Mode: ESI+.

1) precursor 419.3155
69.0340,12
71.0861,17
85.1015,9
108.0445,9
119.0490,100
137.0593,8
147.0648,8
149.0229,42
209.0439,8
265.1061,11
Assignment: Low-mass fragments fit 147.0648 C6H11O4+, 108.0445 C6H6NO+, 85.1015 C6H13+. Retention time: 43.2 min.

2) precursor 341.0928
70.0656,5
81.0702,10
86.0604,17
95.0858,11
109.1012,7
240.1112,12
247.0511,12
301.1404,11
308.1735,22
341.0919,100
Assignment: Low-mass fragments fit 109.1012 C8H13+, 95.0858 C7H11+, 86.0604 C4H8NO+, 81.0702 C6H9+. Retention time: 43.2 min.

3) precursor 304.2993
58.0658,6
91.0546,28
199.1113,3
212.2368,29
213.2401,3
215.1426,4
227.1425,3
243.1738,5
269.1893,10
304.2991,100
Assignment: Low-mass fragments fit 91.0546 C7H7+. Often a marker: 91.0546 (benzyl or tropylium); isomers are possible. Retention time: 43.2 min.

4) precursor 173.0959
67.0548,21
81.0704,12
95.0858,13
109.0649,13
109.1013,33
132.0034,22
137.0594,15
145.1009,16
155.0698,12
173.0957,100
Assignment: Low-mass fragments fit 145.1009 C11H13+, 109.1013 C8H13+, 95.0858 C7H11+. Retention time: 43.3 min.

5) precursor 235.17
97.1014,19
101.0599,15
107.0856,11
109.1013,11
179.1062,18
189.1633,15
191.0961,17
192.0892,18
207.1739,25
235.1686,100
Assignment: Low-mass fragments fit 109.1013 C8H13+, 107.0856 C8H11+, 101.0599 C5H9O2+, 97.1014 C7H13+. Retention time: 43.3 min.

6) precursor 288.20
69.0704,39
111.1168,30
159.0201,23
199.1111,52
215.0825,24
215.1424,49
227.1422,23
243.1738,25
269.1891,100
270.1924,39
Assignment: Low-mass fragments fit 111.1168 C8H15+. Retention time: 43.3 min.

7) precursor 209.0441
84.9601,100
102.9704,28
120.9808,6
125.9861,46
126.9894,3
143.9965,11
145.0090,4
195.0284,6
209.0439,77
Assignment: Reads as inorganic or metal-containing ion. Estimated probability 0.80. Retention time: 43.3 min.

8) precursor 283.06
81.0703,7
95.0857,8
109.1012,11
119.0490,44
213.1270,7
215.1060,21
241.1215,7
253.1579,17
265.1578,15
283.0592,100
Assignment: No confident match or formula. Retention time: 43.3 min.

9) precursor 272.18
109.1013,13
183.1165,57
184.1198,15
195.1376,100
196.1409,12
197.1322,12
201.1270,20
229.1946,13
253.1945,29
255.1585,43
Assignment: Low-mass fragments fit 109.1013 C8H13+. Retention time: 43.3 min.

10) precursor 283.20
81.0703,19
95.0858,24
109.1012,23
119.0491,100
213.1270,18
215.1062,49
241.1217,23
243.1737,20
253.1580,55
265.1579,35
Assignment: Low-mass fragments fit 109.1012 C8H13+, 95.0858 C7H11+. Retention time: 43.3 min.

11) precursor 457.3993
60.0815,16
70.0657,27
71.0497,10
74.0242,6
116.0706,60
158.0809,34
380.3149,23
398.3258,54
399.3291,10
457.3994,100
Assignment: Low-mass fragments fit 158.0809 C7H12NO3+, 116.0706 C5H10NO2+. Retention time: 43.3 min.

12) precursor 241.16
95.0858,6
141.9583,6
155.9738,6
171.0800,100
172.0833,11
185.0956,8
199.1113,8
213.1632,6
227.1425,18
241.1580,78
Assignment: Low-mass fragments fit 95.0858 C7H11+. Retention time: 43.4 min.

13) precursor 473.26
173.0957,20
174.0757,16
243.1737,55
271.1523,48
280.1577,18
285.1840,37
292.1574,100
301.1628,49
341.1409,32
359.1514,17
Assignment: Low-mass fragments fit 174.0757 C7H12NO4+. Retention time: 43.4 min.

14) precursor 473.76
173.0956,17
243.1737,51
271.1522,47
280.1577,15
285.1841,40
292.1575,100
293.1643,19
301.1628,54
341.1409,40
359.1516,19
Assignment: No confident match or formula. Retention time: 43.4 min.

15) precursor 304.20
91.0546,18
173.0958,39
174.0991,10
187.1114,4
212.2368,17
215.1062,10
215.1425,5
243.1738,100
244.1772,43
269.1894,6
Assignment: Ion formula probably C19H27O3+. The selected precursor is its M+1 isotope peak. Estimated probability 0.61. Retention time: 43.4 min.

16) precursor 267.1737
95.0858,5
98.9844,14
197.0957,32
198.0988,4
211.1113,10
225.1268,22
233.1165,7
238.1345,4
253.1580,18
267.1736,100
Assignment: Low-mass fragments fit 95.0858 C7H11+. Retention time: 43.5 min.

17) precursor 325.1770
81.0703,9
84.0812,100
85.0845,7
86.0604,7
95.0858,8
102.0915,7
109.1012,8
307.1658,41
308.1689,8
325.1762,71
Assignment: Low-mass fragments fit 109.1012 C8H13+, 102.0915 C5H12NO+, 95.0858 C7H11+. Retention time: 43.5 min.

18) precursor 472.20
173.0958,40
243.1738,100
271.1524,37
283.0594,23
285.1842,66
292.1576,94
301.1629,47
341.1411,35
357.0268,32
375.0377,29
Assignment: No confident match or formula. Retention time: 43.5 min.

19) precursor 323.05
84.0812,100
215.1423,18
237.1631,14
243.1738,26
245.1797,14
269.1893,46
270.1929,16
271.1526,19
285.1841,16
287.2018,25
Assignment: No confident match or formula. Retention time: 43.5 min.

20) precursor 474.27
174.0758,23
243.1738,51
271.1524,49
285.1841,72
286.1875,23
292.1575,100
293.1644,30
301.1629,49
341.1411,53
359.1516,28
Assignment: Low-mass fragments fit 174.0758 C7H12NO4+. Retention time: 43.5 min.

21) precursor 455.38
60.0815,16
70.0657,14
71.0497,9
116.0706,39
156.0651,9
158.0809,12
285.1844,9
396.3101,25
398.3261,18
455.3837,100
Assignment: Low-mass fragments fit 158.0809 C7H12NO3+, 156.0651 C7H10NO3+, 116.0706 C5H10NO2+. Retention time: 43.5 min.

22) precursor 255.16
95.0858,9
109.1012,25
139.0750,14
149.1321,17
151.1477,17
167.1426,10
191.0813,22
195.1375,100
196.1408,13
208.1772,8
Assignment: Low-mass fragments fit 167.1426 C11H19O+, 151.1477 C11H19+, 149.1321 C11H17+, 109.1012 C8H13+, 95.0858 C7H11+. Retention time: 43.6 min.

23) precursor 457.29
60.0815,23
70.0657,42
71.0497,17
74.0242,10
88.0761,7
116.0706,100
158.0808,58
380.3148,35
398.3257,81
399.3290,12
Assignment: Low-mass fragments fit 158.0808 C7H12NO3+, 116.0706 C5H10NO2+. Retention time: 43.6 min.

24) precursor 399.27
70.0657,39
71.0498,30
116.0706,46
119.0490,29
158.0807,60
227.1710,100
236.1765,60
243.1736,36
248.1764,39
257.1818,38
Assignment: Low-mass fragments fit 158.0807 C7H12NO3+, 116.0706 C5H10NO2+. Retention time: 43.6 min.

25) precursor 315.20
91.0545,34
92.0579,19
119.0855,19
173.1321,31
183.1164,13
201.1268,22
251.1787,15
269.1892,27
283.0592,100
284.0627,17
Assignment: Low-mass fragments fit 91.0545 C7H7+. Often a marker: 91.0545 (benzyl or tropylium); isomers are possible. Retention time: 43.6 min.

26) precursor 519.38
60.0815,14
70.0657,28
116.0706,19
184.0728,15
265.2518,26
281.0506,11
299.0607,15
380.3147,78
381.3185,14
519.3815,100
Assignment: Low-mass fragments fit 116.0706 C5H10NO2+. Retention time: 43.6 min.

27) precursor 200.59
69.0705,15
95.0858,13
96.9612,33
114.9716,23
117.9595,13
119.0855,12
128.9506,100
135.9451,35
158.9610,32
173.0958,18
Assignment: Unassigned. Retention time: 43.6 min.

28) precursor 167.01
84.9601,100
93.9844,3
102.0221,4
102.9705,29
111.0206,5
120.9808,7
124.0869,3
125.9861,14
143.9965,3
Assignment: Reads as calcium adduct ion (CaC3H8N2O2Na+). Estimated probability 0.86. Retention time: 43.7 min.

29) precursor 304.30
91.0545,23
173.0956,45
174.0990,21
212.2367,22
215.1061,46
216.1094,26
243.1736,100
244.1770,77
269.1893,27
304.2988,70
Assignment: Low-mass fragments fit 91.0545 C7H7+. Often a marker: 91.0545 (benzyl or tropylium); isomers are possible. Retention time: 43.7 min.

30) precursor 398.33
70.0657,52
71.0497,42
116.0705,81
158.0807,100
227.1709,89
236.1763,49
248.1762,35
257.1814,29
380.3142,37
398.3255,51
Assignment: Low-mass fragments fit 158.0807 C7H12NO3+, 116.0705 C5H10NO2+. Retention time: 43.7 min.

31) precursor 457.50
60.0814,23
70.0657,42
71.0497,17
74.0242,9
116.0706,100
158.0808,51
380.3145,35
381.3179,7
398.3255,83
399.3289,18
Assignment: Low-mass fragments fit 158.0808 C7H12NO3+, 116.0706 C5H10NO2+. Retention time: 43.7 min.

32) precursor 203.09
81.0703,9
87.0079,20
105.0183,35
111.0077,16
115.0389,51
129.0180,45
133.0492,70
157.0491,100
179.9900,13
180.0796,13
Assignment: Low-mass fragments fit 157.0491 C7H9O4+, 133.0492 C5H9O4+, 129.0180 C5H5O4+, 115.0389 C5H7O3+, 105.0183 C3H5O4+, 87.0079 C3H3O3+. Retention time: 43.7 min.

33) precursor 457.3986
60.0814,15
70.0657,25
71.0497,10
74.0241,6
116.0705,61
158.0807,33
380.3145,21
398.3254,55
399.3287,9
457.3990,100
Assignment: Low-mass fragments fit 158.0807 C7H12NO3+, 116.0705 C5H10NO2+. Retention time: 43.7 min.

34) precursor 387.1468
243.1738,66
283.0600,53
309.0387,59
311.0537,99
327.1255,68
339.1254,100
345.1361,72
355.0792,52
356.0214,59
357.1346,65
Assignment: Not annotated. Retention time: 43.7 min.

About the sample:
Organism: Aspergillus wentii
Instrument: Q Exactive
Study: FAC-MS A terreus
